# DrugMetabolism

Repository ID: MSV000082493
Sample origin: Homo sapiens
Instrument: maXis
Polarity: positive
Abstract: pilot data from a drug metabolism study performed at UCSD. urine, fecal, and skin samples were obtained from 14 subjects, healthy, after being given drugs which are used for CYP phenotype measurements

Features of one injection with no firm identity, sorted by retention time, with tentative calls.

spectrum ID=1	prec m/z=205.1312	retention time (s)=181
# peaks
144.9929 | 30
178.1195 | 132 C9H17NNaO+ (loss of HCN)
179.1258 | 21
193.0066 | 31
196.1153 | 32
205.1314 | 999 C10H18N2NaO+ (precursor)
Annotation: Ion formula C10H18N2NaO+; adduct and structure open. This scan alone may not settle the call.

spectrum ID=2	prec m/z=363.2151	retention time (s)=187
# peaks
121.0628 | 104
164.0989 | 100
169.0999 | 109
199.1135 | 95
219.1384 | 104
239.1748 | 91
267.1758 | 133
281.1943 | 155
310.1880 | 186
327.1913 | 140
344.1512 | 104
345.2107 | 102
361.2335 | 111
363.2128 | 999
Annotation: [M+H]+ of C21H30O5; a weak lead is Hydrocortisone, CC12CCC(=O)C=C1CCC1C2C(O)CC2(C)C1CCC2(O)C(=O)CO or something close to it.

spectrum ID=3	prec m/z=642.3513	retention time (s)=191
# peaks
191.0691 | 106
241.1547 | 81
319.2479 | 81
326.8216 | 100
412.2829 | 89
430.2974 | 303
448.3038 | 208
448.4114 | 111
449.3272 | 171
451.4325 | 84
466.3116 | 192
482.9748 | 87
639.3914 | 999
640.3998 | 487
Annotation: Ion formula probably C32H52NO12+. This scan alone may not settle the call. Some main peaks are unassigned, so the spectrum may be mixed.

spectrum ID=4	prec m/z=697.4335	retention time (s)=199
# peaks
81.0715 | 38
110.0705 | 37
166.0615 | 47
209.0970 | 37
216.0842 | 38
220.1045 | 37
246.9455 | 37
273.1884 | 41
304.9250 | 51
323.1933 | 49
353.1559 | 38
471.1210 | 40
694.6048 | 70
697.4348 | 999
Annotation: Ion formula probably C38H62N2NaO8+. Another ion of the same compound would help confirm this.

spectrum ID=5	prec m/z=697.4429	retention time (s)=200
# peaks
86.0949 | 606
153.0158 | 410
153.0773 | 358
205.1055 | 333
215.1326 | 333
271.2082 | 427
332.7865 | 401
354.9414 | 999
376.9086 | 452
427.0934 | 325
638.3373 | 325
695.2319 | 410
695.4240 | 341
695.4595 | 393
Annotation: Ion formula probably C38H62N2NaO8+. Another ion of the same compound would help confirm this.

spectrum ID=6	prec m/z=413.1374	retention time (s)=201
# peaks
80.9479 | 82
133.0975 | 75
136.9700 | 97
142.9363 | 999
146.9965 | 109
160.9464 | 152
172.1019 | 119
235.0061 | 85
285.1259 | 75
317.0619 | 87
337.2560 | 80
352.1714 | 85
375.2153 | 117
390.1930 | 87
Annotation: Tentative formulas, best first: C19H26KN4O2S+, score 0.59. The first would be C19H26N4O2S as [M+K]+. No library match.

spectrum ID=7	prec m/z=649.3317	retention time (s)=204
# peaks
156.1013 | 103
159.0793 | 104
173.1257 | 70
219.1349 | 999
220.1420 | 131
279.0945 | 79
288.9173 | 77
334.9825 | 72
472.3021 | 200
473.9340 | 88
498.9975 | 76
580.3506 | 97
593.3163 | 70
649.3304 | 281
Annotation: Ion formula probably C32H51NNaO11+. What was isolated is the M+1 isotope of that ion.

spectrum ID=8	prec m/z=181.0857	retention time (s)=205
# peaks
105.9572 | 63
122.1292 | 73
127.0403 | 58
135.0795 | 75 C9H11O+ (loss of CH2O2)
139.0378 | 134 C7H7O3+ (loss of C3H6)
153.0547 | 128 C8H9O3+ (loss of C2H4)
155.9695 | 63
163.0790 | 59
166.0624 | 50
181.0850 | 999 C10H13O3+ (precursor)
Annotation: Likely formula C10H12O3 ([M+H]+, ion C10H13O3+).
Structure candidates for C10H12O3 [M+H]+, most likely first: 2,3-dihydroxy-5-propan-2-ylcyclohepta-2,4,6-trien-1-one, CC(C)c1ccc(=O)c(O)c(O)c1, p=0.22; 2-ethyl-2,3-dihydro-1-benzofuran-5,7-diol, CCC1Cc2cc(O)cc(O)c2O1, p=0.06; 7-methyl-3,4-dihydro-2H-chromene-5,8-diol, Cc1cc(O)c2c(c1O)OCCC2, p=0.05; something else, p=0.67

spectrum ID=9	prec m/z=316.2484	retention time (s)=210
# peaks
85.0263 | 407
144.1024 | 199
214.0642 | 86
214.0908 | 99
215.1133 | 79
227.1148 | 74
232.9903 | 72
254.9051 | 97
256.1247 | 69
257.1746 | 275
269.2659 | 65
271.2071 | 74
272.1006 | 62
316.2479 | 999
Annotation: Ion formula C17H34NO4+; adduct and structure open.

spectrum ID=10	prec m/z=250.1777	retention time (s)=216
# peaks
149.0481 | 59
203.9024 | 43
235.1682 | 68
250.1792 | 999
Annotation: Ion formula probably C15H24NO2+. This scan alone may not settle the call.

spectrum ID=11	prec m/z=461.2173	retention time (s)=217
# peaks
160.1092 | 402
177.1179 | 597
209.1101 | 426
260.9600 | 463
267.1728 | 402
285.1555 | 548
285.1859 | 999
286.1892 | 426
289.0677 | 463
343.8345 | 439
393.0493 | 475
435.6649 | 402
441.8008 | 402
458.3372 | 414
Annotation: Ion formula probably C25H33O8+. Some main peaks are unassigned, so the spectrum may be mixed.

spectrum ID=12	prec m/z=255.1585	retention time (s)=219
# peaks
109.0986 | 100
135.0849 | 98
137.0927 | 147
139.0774 | 93
149.1288 | 82
151.1469 | 70 C11H19+
167.1385 | 98
176.0372 | 75
194.1289 | 40
195.1367 | 999 C12H19O2+ (loss of C2H4O2)
196.1364 | 96
221.1542 | 54
224.0502 | 103
238.1478 | 89
Annotation: Ion formula C14H23O4+; adduct and structure open. This scan alone may not settle the call.

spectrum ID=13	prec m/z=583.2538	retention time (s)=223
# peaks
269.1270 | 26 C16H17N2O2+
283.1075 | 25
285.1220 | 19 C16H17N2O3+
297.1230 | 330
298.1198 | 82
422.2073 | 16
484.2283 | 18
554.3083 | 19
571.0386 | 16
579.8594 | 26
580.2197 | 20
580.3542 | 61
580.8657 | 17
583.2549 | 999 C33H35N4O6+ (precursor)
Annotation: Ion formula probably C33H35N4O6+.

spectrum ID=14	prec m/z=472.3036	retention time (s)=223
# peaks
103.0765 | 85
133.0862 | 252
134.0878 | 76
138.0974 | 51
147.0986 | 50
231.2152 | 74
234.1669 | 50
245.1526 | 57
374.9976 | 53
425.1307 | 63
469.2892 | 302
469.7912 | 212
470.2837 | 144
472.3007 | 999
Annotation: Ion formula C26H43NNaO5+; adduct and structure open. Another ion of the same compound would help confirm this.

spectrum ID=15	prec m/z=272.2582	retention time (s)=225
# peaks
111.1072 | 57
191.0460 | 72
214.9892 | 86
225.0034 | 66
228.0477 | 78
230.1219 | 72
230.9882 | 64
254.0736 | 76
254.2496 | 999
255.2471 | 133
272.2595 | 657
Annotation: Ion formula probably C16H34NO2+.

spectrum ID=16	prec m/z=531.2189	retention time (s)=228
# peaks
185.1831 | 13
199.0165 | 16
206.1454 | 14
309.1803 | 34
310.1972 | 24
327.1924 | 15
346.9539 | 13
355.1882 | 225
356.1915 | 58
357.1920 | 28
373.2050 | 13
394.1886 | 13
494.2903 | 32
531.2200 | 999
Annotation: Ion formula probably C26H36NaO10+. This scan alone may not settle the call.

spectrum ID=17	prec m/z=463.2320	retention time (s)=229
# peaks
89.0595 | 117 C4H9O2+
141.0161 | 430 C6H5O4+
149.1311 | 195 C11H17+
159.0287 | 240 C6H7O5+
191.1064 | 370 C12H15O2+
203.1034 | 115
205.1226 | 382 C13H17O2+
231.2027 | 122
245.1508 | 175 C16H21O2+
271.2081 | 135
271.2404 | 435 C20H31+
287.1989 | 999 C19H27O2+
288.2082 | 212
367.1412 | 125
Annotation: Ion formula probably C25H35O8+.

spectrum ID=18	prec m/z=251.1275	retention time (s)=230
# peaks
118.0046 | 24
123.0434 | 27
154.0548 | 49
155.0576 | 26
175.1416 | 31
181.0449 | 41
191.1729 | 37
209.0664 | 37
209.1168 | 999 C12H17O3+ (loss of C2H2O)
210.1174 | 150
211.1167 | 38
248.0848 | 38
251.1256 | 49 C14H19O4+ (precursor)
Annotation: Likely formula C14H18O4 ([M+H]+, ion C14H19O4+).

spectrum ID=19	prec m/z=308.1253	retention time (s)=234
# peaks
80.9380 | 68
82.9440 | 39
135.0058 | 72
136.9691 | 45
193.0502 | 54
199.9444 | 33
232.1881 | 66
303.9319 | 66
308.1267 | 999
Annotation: Ion formula C17H19NNaO3+; adduct and structure open. Another ion of the same compound would help confirm this.

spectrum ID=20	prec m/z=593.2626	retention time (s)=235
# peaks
147.0996 | 44 C7H15O3+
203.1161 | 42
226.9067 | 42
308.1257 | 999
309.1273 | 256
310.1428 | 86
326.1333 | 73 C17H21NNaO4+
348.2094 | 46
400.8303 | 42
403.0154 | 52
459.1645 | 42 C28H24N2NaO3+
488.0992 | 49
537.0359 | 57
570.2388 | 46
Annotation: Ion formula C34H38N2NaO6+; adduct and structure open. This scan alone may not settle the call.

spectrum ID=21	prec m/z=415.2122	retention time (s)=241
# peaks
85.0646 | 70 C5H9O+
91.0366 | 65
99.0462 | 83
119.0487 | 52 C8H7O+
119.0859 | 999 C9H11+
120.0880 | 177
135.0530 | 71
135.0819 | 126
229.0407 | 65
300.9285 | 78
317.1586 | 57
348.9765 | 62
349.1290 | 58
415.2151 | 162
Annotation: Likely formula C24H30O6 ([M+H]+, ion C24H31O6+).

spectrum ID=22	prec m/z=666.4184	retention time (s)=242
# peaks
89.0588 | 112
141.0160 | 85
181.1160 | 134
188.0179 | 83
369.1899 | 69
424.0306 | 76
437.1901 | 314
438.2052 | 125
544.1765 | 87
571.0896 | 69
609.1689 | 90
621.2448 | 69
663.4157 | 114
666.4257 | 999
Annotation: Small ions: 89.0588 C4H9O2+. Commonly read as 89.0588 (polyethylene glycol unit), though other structures fit. Formula: undetermined. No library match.

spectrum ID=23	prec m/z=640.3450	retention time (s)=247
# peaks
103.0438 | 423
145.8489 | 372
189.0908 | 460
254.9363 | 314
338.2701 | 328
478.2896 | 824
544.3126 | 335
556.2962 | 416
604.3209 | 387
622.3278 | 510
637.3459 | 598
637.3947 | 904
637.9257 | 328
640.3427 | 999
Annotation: Ion formula C29H55NO12P+; adduct and structure open. This scan alone may not settle the call.

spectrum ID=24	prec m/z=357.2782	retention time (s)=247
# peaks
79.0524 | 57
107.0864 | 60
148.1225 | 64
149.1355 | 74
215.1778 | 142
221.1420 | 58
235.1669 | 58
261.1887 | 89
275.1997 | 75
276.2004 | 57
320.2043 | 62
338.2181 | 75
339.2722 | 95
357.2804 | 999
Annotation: Ion formula probably C24H37O2+.

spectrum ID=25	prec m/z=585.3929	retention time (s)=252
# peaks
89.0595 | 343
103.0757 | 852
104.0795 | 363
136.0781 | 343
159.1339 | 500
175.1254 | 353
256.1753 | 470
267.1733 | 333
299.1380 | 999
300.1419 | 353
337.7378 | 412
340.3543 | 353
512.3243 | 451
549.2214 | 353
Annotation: Small ions: 89.0595 C4H9O2+. Commonly read as 89.0595 (polyethylene glycol unit), though other structures fit. Formula: undetermined. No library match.

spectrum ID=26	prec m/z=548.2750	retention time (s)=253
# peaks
101.0954 | 105 C6H13O+
167.9744 | 91
176.9946 | 134
359.2055 | 91
384.0928 | 79
386.2781 | 102
485.2040 | 384
487.2198 | 124 C25H37NaO6P+ (loss of C2H7NO)
503.3122 | 117
505.2314 | 832 C25H39NaO7P+ (loss of C2H5N)
506.2491 | 324
510.2780 | 88
546.2590 | 374
548.2726 | 999 C27H44NNaO7P+ (precursor)
Annotation: Tentatively the lipid LPE 22:6 (C27H44NO7P, [M+Na]+). This scan alone may not settle the call.

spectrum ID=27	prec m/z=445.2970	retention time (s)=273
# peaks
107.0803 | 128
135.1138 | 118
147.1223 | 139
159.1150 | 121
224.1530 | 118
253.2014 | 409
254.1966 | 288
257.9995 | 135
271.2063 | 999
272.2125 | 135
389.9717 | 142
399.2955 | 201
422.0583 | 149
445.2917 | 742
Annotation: Ion formula C27H41O5+; adduct and structure open. This scan alone may not settle the call.

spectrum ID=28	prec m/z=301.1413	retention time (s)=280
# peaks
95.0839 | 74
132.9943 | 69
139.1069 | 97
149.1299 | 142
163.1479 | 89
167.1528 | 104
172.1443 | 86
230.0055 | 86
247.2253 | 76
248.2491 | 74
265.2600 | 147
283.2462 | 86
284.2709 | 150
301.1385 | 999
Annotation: Ion formula probably C16H22NaO4+. This scan alone may not settle the call.

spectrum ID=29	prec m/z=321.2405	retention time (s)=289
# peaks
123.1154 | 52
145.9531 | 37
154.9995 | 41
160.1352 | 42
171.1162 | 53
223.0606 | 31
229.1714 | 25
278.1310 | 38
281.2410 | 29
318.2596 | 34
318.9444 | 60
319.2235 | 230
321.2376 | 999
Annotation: Ion formula probably C20H33O3+. This scan alone may not settle the call.
